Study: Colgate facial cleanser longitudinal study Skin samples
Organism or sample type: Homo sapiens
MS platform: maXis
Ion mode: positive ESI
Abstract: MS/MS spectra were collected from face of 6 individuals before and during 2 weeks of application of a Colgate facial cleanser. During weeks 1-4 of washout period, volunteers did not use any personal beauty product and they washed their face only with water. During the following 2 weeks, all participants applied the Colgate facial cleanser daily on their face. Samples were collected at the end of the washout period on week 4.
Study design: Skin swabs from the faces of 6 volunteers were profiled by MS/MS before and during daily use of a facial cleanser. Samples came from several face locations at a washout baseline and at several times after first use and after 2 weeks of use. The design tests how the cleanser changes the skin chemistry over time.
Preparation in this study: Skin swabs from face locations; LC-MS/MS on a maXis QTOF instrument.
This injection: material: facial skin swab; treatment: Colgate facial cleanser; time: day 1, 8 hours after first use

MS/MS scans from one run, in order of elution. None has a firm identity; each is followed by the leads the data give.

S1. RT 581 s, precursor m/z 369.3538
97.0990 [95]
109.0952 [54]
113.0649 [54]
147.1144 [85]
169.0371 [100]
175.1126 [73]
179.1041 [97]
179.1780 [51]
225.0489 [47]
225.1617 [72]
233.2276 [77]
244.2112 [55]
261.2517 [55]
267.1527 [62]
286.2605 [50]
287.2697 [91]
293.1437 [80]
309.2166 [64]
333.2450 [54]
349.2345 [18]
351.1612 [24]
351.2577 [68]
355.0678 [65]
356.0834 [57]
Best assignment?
Composition C27H45+; not identified further. This scan alone may not settle the call.

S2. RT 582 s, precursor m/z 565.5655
255.2251 [6]
281.2933 [21] C18H37N2+
282.2780 [100] C18H36NO+
283.2812 [12]
299.3043 [21] C18H39N2O+
300.3127 [4]
309.3249 [12] C20H41N2+
310.3083 [69] C20H40NO+
311.3138 [21]
327.3366 [15] C20H43N2O+
565.5653 [71] precursor
Best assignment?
[M+H]+ of C36H72N2O2; probably N-[2-(hexadecanoylamino)ethyl]octadecanamide, CCCCCCCCCCCCCCCCCC(=O)NCCNC(=O)CCCCCCCCCCCCCCC or a near isomer. (p = 0.72).
Structure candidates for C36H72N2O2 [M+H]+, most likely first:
N-[2-(hexadecanoylamino)ethyl]octadecanamide, CCCCCCCCCCCCCCCCCC(=O)NCCNC(=O)CCCCCCCCCCCCCCC: 72%
other: 28%

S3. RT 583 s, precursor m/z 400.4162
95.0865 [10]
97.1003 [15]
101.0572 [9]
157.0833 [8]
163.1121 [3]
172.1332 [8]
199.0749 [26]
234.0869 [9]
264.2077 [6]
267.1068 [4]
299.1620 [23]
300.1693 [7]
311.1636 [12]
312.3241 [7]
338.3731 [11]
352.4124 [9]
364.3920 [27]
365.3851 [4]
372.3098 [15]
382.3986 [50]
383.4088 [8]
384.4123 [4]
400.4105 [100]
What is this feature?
Composition C25H54NO2+; not identified further. This scan alone may not settle the call.

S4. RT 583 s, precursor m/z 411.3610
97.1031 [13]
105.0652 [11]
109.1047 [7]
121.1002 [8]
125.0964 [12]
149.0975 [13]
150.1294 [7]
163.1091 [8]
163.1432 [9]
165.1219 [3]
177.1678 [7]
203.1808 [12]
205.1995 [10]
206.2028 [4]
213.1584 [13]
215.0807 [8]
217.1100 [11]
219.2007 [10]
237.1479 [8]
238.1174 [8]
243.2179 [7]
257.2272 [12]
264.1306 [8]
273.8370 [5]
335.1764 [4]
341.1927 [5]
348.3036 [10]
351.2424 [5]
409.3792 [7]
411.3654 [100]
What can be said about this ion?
Low-mass fragments fit 165.1219 C6H17N2O3+, 163.1432 C7H19N2O2+, 105.0652 C3H9N2O2+.

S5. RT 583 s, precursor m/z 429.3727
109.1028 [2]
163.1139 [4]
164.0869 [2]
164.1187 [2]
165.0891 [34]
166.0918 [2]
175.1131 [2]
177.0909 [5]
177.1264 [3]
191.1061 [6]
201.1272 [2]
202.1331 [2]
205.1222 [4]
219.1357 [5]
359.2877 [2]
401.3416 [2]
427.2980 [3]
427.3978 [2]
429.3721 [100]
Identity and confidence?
Composition C29H49O2+; not identified further. This scan alone may not settle the call.

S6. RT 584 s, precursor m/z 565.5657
227.2041 [6]
281.2943 [20] C18H37N2+
282.2791 [88] C18H36NO+
283.2786 [11]
284.2835 [6]
299.3051 [15] C18H39N2O+
300.3067 [5]
309.3246 [18] C20H41N2+
310.3089 [100] C20H40NO+
311.3154 [13]
327.3373 [16] C20H43N2O+
565.5625 [76] precursor
Best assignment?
[M+H]+ of C36H72N2O2; probably N-[2-(hexadecanoylamino)ethyl]octadecanamide, CCCCCCCCCCCCCCCCCC(=O)NCCNC(=O)CCCCCCCCCCCCCCC or a near isomer. (p = 0.72).
Structure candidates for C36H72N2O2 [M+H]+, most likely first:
N-[2-(hexadecanoylamino)ethyl]octadecanamide, CCCCCCCCCCCCCCCCCC(=O)NCCNC(=O)CCCCCCCCCCCCCCC: 72%
other: 28%

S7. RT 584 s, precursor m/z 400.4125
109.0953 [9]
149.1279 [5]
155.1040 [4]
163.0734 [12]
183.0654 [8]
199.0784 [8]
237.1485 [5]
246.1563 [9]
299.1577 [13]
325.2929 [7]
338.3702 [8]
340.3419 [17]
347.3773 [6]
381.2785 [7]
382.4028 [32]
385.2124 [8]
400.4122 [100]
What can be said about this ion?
Composition C25H54NO2+; not identified further. This scan alone may not settle the call.

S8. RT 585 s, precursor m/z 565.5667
99.0380 [4]
115.0732 [3]
227.2014 [7] C14H27O2+
255.2309 [5] C16H31O2+
257.2415 [4]
281.2950 [19] C18H37N2+
282.2778 [78] C18H36NO+
283.2826 [12]
299.3025 [12]
300.3079 [13]
309.3259 [18] C20H41N2+
310.3090 [59] C20H40NO+
311.3087 [8]
327.3427 [8]
377.3317 [4]
533.5201 [4]
550.5516 [3]
563.3645 [5]
563.4516 [3]
563.4877 [4]
565.5623 [100] precursor
What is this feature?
[M+H]+ of C36H72N2O2; probably N-[2-(hexadecanoylamino)ethyl]octadecanamide, CCCCCCCCCCCCCCCCCC(=O)NCCNC(=O)CCCCCCCCCCCCCCC or a near isomer. (p = 0.71).
Structure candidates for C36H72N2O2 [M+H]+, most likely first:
N-[2-(hexadecanoylamino)ethyl]octadecanamide, CCCCCCCCCCCCCCCCCC(=O)NCCNC(=O)CCCCCCCCCCCCCCC: 71%
other: 29%

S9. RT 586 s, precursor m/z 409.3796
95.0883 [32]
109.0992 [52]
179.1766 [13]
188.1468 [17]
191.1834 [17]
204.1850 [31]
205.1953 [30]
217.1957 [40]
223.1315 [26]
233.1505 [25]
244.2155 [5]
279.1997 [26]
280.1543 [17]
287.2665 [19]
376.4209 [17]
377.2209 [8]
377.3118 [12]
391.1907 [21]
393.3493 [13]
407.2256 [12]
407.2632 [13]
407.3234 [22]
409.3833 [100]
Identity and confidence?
Best ion formula, uncertain: C30H49+. This scan alone may not settle the call. Some main peaks are unassigned, so the spectrum may be mixed.

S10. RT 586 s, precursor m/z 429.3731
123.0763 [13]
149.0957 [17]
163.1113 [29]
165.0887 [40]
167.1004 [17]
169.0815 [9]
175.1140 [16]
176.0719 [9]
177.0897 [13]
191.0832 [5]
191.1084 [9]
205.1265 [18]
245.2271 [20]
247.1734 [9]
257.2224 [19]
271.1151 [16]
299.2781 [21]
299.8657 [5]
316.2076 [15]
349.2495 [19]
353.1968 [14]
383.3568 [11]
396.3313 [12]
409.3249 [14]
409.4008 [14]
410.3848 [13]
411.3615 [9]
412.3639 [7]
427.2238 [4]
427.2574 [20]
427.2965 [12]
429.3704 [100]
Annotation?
Best ion formula, uncertain: C29H49O2+. Some main peaks are unassigned, so the spectrum may be mixed.

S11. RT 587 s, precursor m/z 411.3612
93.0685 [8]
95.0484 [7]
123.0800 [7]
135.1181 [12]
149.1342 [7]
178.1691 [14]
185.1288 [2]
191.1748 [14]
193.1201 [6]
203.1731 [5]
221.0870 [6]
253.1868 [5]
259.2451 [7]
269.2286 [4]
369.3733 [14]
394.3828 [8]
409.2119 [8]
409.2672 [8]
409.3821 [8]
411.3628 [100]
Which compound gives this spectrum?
Best ion formula, uncertain: C29H47O+. This scan alone may not settle the call.

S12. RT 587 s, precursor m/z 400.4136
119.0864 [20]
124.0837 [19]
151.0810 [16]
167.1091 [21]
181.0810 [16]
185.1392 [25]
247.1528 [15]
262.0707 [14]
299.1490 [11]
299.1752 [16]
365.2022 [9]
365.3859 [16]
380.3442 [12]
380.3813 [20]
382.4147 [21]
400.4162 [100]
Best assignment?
Best ion formula, uncertain: C25H54NO2+. This scan alone may not settle the call. Some main peaks are unassigned, so the spectrum may be mixed.

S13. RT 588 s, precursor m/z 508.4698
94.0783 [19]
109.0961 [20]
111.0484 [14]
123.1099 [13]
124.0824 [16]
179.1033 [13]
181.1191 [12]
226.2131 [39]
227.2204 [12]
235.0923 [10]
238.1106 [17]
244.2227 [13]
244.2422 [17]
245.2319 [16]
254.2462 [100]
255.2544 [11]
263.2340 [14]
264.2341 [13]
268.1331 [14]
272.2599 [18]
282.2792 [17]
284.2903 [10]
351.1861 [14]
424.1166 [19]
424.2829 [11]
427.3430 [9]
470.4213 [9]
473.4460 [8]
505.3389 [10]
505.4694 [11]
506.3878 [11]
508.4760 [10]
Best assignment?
Best ion formula, uncertain: C32H62NO3+.

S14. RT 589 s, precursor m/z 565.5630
85.0997 [16] C6H13+
103.0735 [13]
108.0878 [15]
151.1449 [18]
211.1307 [15]
233.1709 [21]
253.1042 [16]
278.2892 [16]
281.2440 [11]
281.2928 [11] C18H37N2+
282.2779 [100] C18H36NO+
283.2859 [18]
291.2686 [14] C20H35O+
299.3063 [22] C18H39N2O+
309.3103 [16]
310.3080 [84] C20H40NO+
311.3145 [21]
312.3081 [19]
325.1753 [11]
327.3361 [26] C20H43N2O+
471.3949 [7]
518.3122 [7]
532.5104 [11]
544.5099 [11]
563.2833 [14]
563.3840 [15]
565.5696 [71] precursor
Best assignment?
[M+H]+ of C36H72N2O2; probably N-[2-(hexadecanoylamino)ethyl]octadecanamide, CCCCCCCCCCCCCCCCCC(=O)NCCNC(=O)CCCCCCCCCCCCCCC or a near isomer. Class: Fatty Acyls. This scan alone may not settle the call. (p = 0.73).
Structure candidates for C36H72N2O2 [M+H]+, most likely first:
N-[2-(hexadecanoylamino)ethyl]octadecanamide, CCCCCCCCCCCCCCCCCC(=O)NCCNC(=O)CCCCCCCCCCCCCCC: 73%
other: 27%

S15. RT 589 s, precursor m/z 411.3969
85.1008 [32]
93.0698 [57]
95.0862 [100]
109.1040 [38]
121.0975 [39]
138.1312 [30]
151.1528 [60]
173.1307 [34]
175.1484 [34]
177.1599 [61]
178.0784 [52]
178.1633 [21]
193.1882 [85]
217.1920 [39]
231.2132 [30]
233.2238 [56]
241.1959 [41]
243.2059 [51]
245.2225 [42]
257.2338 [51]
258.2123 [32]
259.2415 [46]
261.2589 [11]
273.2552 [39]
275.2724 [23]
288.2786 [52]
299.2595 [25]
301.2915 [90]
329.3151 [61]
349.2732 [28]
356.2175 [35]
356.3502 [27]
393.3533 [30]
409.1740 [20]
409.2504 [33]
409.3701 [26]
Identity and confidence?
Best ion formula, uncertain: C30H51+.

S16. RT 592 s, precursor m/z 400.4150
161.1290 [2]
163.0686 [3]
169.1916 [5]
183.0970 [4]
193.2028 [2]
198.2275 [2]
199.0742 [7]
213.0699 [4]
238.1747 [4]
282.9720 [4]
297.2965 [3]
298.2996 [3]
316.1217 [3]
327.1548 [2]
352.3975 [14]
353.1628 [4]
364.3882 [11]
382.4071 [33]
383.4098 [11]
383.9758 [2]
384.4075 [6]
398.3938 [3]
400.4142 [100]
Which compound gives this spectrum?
Best ion formula, uncertain: C25H54NO2+.
